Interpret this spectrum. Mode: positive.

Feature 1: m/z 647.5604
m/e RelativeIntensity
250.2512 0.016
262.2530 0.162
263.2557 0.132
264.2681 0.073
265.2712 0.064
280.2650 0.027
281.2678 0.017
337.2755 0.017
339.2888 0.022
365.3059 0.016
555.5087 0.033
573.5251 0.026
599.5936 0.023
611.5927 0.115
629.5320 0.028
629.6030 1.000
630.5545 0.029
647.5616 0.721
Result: Composition C41H75O5+; not identified further. Another ion of the same compound would help confirm this. Much of the strong signal is not assigned to this ion. It comes off at 488 s.

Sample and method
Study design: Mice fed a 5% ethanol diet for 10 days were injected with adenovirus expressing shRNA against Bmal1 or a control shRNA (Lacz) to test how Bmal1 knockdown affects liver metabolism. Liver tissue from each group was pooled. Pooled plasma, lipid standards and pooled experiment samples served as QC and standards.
Sample: run type: pooled QC; method: positive mode
Project: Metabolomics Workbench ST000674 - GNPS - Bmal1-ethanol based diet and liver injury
Tags: Metabolomics Workbench, ST000674, MS analysis
